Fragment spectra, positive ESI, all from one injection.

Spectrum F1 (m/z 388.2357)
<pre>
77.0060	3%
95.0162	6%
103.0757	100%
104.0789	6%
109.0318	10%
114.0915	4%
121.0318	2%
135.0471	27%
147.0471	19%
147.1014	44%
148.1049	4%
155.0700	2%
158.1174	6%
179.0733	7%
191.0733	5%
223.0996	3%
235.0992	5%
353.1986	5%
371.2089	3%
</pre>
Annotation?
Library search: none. No confident formula. Elutes at 2.6 min.

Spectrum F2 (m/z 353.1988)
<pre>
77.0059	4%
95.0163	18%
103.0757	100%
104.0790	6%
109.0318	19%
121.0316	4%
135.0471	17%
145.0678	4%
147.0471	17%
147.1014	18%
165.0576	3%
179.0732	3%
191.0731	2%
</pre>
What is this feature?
Best ion formula, uncertain: C20H25N4O2+. Another ion of the same compound would help confirm this. Elutes at 2.6 min.
Annotated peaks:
  103.0757 C5H11O2+

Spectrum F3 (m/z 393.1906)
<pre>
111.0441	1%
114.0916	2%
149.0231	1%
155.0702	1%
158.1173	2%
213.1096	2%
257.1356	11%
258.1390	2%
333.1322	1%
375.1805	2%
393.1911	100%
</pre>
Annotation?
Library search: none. Formula candidates: C22H25N4O3+ (score 0.34, explains 100%); C16H29N2O9+ (score 0.13, explains 100%). Neutral losses: H2O to 375.1805. Elutes at 2.6 min.

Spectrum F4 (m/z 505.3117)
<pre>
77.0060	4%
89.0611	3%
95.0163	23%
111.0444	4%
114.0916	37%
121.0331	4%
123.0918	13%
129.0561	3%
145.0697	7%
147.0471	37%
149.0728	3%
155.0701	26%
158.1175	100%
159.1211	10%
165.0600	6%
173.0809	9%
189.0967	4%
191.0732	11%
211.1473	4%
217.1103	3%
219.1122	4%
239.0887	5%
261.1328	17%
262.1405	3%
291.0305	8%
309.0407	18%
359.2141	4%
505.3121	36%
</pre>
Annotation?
Best ion formula, uncertain: C22H47O12+. The selected precursor is its M+2 isotope peak. Elutes at 2.6 min.

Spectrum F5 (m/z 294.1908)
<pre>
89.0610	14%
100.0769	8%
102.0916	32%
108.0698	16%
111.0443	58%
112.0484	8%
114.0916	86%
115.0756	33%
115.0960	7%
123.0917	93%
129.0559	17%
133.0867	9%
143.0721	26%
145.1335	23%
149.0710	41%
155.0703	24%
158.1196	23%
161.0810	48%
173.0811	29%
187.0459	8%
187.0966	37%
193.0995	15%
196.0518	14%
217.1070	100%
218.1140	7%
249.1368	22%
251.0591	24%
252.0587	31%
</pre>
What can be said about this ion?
Best ion formula, uncertain: C13H28NO6+. This scan alone may not settle the call. Elutes at 2.6 min.
Annotated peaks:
  249.1368 C11H21O6+
  217.1070 C10H17O5+
  161.0810 C7H13O4+
  158.1196 C8H16NO2+
  143.0721 C7H11O3+
  133.0867 C6H13O3+
  129.0559 C6H9O3+
  115.0756 C6H11O2+
  111.0443 C6H7O2+
  89.0610 C4H9O2+

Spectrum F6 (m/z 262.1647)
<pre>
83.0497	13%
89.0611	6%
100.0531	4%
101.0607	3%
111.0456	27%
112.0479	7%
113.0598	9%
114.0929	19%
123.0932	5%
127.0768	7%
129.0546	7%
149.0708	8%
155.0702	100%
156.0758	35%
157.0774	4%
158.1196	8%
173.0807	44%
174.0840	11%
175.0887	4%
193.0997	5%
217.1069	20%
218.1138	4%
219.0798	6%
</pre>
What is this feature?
Best ion formula, uncertain: C12H24NO5+. This scan alone may not settle the call. Elutes at 2.6 min.

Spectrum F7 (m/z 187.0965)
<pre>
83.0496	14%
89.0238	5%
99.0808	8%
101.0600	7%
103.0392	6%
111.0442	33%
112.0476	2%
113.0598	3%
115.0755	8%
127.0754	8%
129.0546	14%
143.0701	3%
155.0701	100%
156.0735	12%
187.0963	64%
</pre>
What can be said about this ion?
C9H15O4+; most likely C9H14O4 as [M+H]+. No structure assigned. Elutes at 2.6 min.
Annotated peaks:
  187.0963 precursor
  129.0546 C6H9O3+
  127.0754 C7H11O2+
  115.0755 C6H11O2+
  111.0442 C6H7O2+
  103.0392 C4H7O3+
  101.0600 C5H9O2+
  99.0808 C6H11O+
  89.0238 C3H5O3+
  83.0496 C5H7O+

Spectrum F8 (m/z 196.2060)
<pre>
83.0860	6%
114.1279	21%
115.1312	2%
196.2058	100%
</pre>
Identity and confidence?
[M+H]+ of C13H25N, probably N,N-Dicyclohexylmethylamine, CN(C1CCCCC1)C1CCCCC1. Class: Organonitrogen compounds. Elutes at 2.6 min.
Structure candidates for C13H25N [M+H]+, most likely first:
  0.88 N,N-Dicyclohexylmethylamine, CN(C1CCCCC1)C1CCCCC1
  0.05 N-hept-6-enylcyclohexanamine, C=CCCCCCNC1CCCCC1
  0.07 something else
Annotated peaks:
  196.2058 precursor
  114.1279 C7H16N+ (piece *N(C)C1CCCCC1)
  83.0860 C6H11+ (piece *C1CCCCC1)

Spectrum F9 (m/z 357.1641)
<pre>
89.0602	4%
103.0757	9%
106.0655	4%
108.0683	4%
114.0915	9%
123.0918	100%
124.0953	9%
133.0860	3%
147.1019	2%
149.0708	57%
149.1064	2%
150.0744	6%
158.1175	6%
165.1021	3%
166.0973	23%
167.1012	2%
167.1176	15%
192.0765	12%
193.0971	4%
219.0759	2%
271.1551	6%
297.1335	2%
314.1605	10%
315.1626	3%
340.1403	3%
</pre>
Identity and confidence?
Best ion formula, uncertain: C17H21N6O3+. Elutes at 2.6 min.
Annotated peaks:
  314.1605 C16H20N5O2+
  193.0971 C10H13N2O2+
  192.0765 C9H10N3O2+
  167.1176 C9H15N2O+
  166.0973 C8H12N3O+
  158.1175 C8H16NO2+
  149.0708 C8H9N2O+
  123.0918 C7H11N2+
  114.0915 C6H12NO+
  106.0655 C7H8N+
  103.0757 C5H11O2+

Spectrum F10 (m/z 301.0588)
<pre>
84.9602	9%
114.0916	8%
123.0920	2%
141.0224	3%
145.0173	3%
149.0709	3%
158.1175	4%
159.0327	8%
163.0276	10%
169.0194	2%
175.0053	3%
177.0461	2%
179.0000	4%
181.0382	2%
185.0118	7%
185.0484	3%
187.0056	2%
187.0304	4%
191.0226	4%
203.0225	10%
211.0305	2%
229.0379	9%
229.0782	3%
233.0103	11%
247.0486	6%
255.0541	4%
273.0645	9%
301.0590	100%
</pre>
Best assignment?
Likely metal adduct ion. This scan alone may not settle the call. Elutes at 2.7 min.

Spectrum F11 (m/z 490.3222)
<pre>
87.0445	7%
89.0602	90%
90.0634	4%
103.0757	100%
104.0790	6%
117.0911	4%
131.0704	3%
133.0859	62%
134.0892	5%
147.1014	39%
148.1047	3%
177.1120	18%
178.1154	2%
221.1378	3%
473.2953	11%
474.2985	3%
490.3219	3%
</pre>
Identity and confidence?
[M+NH4]+ of C21H44O11, probably COCCOCCOCCOCCOCCOCCOCCOCCOCCOCCO. Class: Organooxygen compounds. Elutes at 2.7 min.
Structure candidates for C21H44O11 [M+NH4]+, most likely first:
  0.75 COCCOCCOCCOCCOCCOCCOCCOCCOCCOCCO
  0.25 something else
Annotated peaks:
  490.3219 precursor
  473.2953 C21H45O11+
  177.1120 C8H17O4+
  147.1014 C7H15O3+ (piece *CCOCCOCCOC)
  133.0859 C6H13O3+
  103.0757 C5H11O2+ (piece *CCOCCOC)
  89.0602 C4H9O2+
  87.0445 C4H7O2+

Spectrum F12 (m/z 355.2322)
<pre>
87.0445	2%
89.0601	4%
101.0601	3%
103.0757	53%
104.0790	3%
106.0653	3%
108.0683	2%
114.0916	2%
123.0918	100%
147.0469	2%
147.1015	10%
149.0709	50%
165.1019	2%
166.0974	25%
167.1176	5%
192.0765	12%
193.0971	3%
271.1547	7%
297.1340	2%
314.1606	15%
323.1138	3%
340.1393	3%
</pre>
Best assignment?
The ion is C16H35O8+. Some main peaks are unassigned, so the spectrum may be mixed. Elutes at 2.7 min.

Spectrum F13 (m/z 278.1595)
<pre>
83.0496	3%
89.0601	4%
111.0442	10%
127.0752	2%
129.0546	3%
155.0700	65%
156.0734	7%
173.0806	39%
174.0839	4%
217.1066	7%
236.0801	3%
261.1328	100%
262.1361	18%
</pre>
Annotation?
Tentatively 1,4,7,10-tetraoxacyclohexadecane-11,16-dione, O=C1CCCCC(=O)OCCOCCOCCO1 (C12H20O6, [M+NH4]+). Elutes at 2.7 min.
Structure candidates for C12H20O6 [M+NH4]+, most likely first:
  0.61 1,4,7,10-tetraoxacyclohexadecane-11,16-dione, O=C1CCCCC(=O)OCCOCCOCCO1
  0.39 something else
Annotated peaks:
  261.1328 C12H21O6+
  217.1066 C10H17O5+
  111.0442 C6H7O2+
  89.0601 C4H9O2+

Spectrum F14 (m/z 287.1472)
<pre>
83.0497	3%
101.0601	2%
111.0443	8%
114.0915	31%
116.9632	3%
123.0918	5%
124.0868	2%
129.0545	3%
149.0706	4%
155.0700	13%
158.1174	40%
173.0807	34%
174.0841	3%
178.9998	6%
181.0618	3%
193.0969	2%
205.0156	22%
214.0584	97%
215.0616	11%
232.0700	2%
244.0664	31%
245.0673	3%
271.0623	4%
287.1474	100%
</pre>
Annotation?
Best ion formula, uncertain: C13H20N4NaO2+. Another ion of the same compound would help confirm this. Elutes at 2.7 min.
Annotated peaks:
  287.1474 precursor
  214.0584 C9H9N3NaO2+
  158.1174 C8H16NO2+
  123.0918 C7H11N2+
  114.0915 C6H12NO+
  111.0443 C6H7O2+

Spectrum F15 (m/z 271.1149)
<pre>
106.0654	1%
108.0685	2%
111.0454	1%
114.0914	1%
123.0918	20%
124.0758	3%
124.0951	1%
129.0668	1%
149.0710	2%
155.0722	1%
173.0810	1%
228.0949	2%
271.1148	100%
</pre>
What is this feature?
The ion is C11H20NaO6+. Another ion of the same compound would help confirm this. Elutes at 2.7 min.

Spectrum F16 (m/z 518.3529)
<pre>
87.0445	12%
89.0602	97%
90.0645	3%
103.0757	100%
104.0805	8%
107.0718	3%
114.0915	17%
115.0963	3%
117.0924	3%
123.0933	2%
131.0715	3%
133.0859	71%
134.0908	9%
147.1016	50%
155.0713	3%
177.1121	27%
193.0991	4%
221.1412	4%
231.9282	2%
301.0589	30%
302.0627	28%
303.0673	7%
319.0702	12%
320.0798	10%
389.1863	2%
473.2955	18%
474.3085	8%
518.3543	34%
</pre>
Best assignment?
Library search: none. No confident formula. Neutral losses: C2H7N to 473.2955. Low-mass fragments fit 89.0602 C4H9O2+, 87.0445 C4H7O2+. Elutes at 2.7 min.

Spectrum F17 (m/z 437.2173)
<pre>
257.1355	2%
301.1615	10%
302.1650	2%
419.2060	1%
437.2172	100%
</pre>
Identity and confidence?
Best ion formula, uncertain: C22H30N4NaO4+. This scan alone may not settle the call. Elutes at 2.7 min.
Annotated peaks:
  437.2172 precursor
  419.2060 C22H28N4NaO3+
  301.1615 C14H22N4NaO2+

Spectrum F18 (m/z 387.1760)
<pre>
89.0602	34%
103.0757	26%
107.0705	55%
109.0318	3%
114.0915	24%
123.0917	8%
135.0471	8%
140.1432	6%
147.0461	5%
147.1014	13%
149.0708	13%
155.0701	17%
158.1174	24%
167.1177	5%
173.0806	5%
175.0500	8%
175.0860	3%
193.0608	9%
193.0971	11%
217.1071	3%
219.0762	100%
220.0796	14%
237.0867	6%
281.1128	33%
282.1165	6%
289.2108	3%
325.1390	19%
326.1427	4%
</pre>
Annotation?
[M+H]+ of C17H26N2O8; a weak lead is Cc1ccc(NC(=O)OCCOCCO)cc1NC(=O)OCCOCCO or something close to it. Elutes at 2.7 min.
Structure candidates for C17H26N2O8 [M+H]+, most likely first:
  0.41 Cc1ccc(NC(=O)OCCOCCO)cc1NC(=O)OCCOCCO
  0.13 Cc1c(NC(=O)OCCOCCO)cccc1NC(=O)OCCOCCO
  0.46 something else
Annotated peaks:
  325.1390 C15H21N2O6+
  281.1128 C13H17N2O5+
  237.0867 C11H13N2O4+
  193.0971 C10H13N2O2+
  193.0608 C9H9N2O3+
  175.0500 C9H7N2O2+
  167.1177 C9H15N2O+
  158.1174 C8H16NO2+
  149.0708 C8H9N2O+
  147.1014 C7H15O3+
  147.0461 C9H7O2+
  140.1432 C9H18N+
  123.0917 C7H11N2+
  114.0915 C6H12NO+
  107.0705 C4H11O3+
  103.0757 C5H11O2+
  89.0602 C4H9O2+

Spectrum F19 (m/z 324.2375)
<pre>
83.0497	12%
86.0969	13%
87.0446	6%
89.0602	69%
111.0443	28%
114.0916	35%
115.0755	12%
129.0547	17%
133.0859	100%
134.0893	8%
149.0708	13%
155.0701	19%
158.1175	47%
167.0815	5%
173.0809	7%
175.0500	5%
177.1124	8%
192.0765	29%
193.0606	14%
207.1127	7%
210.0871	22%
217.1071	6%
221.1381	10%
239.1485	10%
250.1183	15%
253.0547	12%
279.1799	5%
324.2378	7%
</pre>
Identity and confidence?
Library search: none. Formula candidates: C15H34NO6+ (score 0.29, explains 70%). Low-mass fragments fit 89.0602 C4H9O2+, 87.0446 C4H7O2+, 86.0969 C5H12N+. Elutes at 2.7 min.

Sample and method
Source: Homo sapiens
MS platform: Q Exactive
Preparation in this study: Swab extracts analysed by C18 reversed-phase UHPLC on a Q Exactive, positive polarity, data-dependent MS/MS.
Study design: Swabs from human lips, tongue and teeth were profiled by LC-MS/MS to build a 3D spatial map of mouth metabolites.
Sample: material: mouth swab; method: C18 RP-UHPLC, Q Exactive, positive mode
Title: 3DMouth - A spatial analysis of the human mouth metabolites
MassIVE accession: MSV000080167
